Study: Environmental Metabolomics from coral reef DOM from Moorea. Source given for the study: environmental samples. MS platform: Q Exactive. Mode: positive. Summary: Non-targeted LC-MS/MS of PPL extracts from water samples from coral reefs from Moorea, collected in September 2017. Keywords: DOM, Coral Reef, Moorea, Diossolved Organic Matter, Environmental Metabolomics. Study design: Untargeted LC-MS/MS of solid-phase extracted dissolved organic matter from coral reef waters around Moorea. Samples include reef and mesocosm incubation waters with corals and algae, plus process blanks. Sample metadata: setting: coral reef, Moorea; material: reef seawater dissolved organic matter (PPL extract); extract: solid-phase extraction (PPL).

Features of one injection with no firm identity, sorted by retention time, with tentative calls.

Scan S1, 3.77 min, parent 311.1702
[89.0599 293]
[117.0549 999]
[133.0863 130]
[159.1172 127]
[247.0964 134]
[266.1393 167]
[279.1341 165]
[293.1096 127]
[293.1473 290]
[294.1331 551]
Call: Fragments with one fitting formula: 133.0863 C6H13O3+, 117.0549 C5H9O3+, 89.0599 C4H9O2+. Often a marker: 89.0599 (polyethylene glycol unit); isomers are possible.

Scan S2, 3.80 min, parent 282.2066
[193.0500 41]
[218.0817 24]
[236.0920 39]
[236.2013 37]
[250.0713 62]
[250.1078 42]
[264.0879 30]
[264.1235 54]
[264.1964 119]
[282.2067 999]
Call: No annotation.

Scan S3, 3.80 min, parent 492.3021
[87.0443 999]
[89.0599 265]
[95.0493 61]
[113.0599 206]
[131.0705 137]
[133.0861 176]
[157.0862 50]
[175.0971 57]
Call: Fragments with one fitting formula: 133.0861 C6H13O3+, 131.0705 C6H11O3+, 113.0599 C6H9O2+, 95.0493 C6H7O+, 89.0599 C4H9O2+, 87.0443 C4H7O2+. Often a marker: 133.0861 (polyethylene glycol unit), 89.0599 (polyethylene glycol unit); isomers are possible.

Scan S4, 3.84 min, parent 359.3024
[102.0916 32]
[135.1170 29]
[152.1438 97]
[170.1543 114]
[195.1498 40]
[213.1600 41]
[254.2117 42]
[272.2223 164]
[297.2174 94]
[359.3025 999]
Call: Fragments with one fitting formula: 170.1543 C10H20NO+, 152.1438 C10H18N+, 135.1170 C10H15+, 102.0916 C5H12NO+.

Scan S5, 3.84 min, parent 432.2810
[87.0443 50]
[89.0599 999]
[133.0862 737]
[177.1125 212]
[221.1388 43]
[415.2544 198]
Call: Fragments with one fitting formula: 133.0862 C6H13O3+, 89.0599 C4H9O2+, 87.0443 C4H7O2+. Often a marker: 133.0862 (polyethylene glycol unit), 89.0599 (polyethylene glycol unit); isomers are possible.

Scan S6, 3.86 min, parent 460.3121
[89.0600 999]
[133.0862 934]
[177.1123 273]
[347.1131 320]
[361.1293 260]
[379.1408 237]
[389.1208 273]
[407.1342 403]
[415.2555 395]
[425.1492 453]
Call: Fragments with one fitting formula: 133.0862 C6H13O3+, 89.0600 C4H9O2+. Often a marker: 133.0862 (polyethylene glycol unit), 89.0600 (polyethylene glycol unit); isomers are possible.

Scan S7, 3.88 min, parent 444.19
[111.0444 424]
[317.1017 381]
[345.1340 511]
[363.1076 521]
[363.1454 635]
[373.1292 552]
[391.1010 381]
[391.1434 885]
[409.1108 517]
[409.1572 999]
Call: Fragments with one fitting formula: 111.0444 C6H7O2+.

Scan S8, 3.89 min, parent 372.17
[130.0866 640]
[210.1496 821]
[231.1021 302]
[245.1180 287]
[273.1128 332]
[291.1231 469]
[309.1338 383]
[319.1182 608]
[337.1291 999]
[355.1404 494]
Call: Likely metal adduct ion.

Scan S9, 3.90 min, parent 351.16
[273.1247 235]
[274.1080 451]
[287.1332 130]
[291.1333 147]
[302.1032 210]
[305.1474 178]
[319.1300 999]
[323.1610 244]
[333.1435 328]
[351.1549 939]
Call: No confident match or formula.

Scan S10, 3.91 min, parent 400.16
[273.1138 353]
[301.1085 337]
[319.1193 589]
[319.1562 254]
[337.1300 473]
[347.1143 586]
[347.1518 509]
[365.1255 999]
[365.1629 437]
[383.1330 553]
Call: Not annotated.

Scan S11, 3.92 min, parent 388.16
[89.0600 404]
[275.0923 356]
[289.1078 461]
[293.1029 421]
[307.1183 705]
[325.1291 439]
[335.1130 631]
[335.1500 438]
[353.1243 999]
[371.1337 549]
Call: Fragments with one fitting formula: 89.0600 C4H9O2+. Often a marker: 89.0600 (polyethylene glycol unit); isomers are possible.

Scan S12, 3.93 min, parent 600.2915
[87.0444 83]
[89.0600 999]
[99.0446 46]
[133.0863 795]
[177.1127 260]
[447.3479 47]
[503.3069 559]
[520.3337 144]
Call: Fragments with one fitting formula: 133.0863 C6H13O3+, 89.0600 C4H9O2+, 87.0444 C4H7O2+. Often a marker: 133.0863 (polyethylene glycol unit), 89.0600 (polyethylene glycol unit); isomers are possible.

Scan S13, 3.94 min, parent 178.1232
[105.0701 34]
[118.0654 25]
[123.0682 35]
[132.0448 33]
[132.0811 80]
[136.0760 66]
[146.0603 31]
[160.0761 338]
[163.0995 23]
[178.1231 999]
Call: Fragments with one fitting formula: 136.0760 C8H10NO+, 132.0811 C9H10N+, 118.0654 C8H8N+, 105.0701 C8H9+. Often a marker: 136.0760 (tyrosine immonium); isomers are possible.

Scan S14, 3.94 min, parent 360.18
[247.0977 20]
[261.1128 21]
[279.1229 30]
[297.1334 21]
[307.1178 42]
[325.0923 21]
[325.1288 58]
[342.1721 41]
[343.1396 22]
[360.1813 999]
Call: Not annotated.

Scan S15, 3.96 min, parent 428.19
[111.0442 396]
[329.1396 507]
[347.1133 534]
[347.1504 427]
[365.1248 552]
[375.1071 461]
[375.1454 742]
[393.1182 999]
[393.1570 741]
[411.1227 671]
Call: Fragments with one fitting formula: 111.0442 C6H7O2+.

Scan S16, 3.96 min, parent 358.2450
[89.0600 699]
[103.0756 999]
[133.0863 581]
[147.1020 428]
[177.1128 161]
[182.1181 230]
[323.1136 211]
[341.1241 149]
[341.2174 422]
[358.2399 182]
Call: Fragments with one fitting formula: 147.1020 C7H15O3+, 133.0863 C6H13O3+, 103.0756 C5H11O2+, 89.0600 C4H9O2+. Often a marker: 133.0863 (polyethylene glycol unit), 89.0600 (polyethylene glycol unit); isomers are possible.

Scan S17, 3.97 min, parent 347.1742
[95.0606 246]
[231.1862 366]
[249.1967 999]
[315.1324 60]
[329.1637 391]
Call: Fragments with one fitting formula: 95.0606 C5H7N2+.

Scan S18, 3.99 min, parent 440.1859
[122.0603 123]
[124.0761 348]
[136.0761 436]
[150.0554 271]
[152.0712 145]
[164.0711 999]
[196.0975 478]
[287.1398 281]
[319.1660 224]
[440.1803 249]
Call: Fragments with one fitting formula: 152.0712 C8H10NO2+, 136.0761 C8H10NO+, 124.0761 C7H10NO+, 122.0603 C7H8NO+. Often a marker: 136.0761 (tyrosine immonium); isomers are possible.

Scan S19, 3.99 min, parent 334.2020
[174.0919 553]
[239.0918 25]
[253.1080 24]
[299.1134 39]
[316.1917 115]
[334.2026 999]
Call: Unassigned.

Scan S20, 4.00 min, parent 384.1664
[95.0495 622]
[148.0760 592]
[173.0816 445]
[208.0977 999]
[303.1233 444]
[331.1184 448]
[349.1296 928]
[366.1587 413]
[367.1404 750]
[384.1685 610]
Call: Fragments with one fitting formula: 95.0495 C6H7O+.

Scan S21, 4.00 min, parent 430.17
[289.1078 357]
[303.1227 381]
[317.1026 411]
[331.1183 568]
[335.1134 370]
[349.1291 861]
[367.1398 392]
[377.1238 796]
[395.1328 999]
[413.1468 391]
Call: No confident match or formula.

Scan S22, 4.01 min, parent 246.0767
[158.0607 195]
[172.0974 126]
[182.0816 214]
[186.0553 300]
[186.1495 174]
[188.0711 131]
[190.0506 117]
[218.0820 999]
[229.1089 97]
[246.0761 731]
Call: Fragments with one fitting formula: 172.0974 C8H14NO3+.

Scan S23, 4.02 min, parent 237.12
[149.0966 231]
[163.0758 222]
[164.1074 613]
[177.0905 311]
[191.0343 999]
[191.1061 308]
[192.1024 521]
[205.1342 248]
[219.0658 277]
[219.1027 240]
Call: Fragments with one fitting formula: 164.1074 C10H14NO+.

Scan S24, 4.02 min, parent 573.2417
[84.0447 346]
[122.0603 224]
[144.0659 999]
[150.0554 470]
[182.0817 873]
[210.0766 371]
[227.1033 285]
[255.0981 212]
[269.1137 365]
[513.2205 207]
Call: Fragments with one fitting formula: 144.0659 C6H10NO3+, 122.0603 C7H8NO+, 84.0447 C4H6NO+. Often a marker: 84.0447 (glutamate or glutamine fragment); isomers are possible.

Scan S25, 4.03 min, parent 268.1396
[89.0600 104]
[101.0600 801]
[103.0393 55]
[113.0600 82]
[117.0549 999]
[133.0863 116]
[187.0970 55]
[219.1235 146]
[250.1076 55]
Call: Fragments with one fitting formula: 133.0863 C6H13O3+, 117.0549 C5H9O3+, 103.0393 C4H7O3+, 101.0600 C5H9O2+, 89.0600 C4H9O2+.

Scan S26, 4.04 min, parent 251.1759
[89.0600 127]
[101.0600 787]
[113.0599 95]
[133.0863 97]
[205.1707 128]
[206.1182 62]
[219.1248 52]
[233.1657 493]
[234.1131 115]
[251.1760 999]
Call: Fragments with one fitting formula: 113.0599 C6H9O2+, 101.0600 C5H9O2+, 89.0600 C4H9O2+. Often a marker: 89.0600 (polyethylene glycol unit); isomers are possible.

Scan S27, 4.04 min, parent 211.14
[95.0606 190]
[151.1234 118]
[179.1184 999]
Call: Unknown.

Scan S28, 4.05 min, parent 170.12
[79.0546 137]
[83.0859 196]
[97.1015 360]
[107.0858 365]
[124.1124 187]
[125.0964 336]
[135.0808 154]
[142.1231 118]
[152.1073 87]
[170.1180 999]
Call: Fragments with one fitting formula: 142.1231 C8H16NO+.

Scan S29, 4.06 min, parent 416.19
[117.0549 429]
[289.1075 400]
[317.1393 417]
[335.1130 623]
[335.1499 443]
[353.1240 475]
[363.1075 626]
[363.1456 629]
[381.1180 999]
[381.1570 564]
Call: Fragments with one fitting formula: 117.0549 C5H9O3+.

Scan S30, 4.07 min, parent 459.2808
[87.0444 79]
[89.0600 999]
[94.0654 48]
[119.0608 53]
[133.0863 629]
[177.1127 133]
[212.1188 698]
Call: Fragments with one fitting formula: 133.0863 C6H13O3+, 119.0608 C7H7N2+, 89.0600 C4H9O2+, 87.0444 C4H7O2+. Often a marker: 133.0863 (polyethylene glycol unit), 89.0600 (polyethylene glycol unit); isomers are possible.
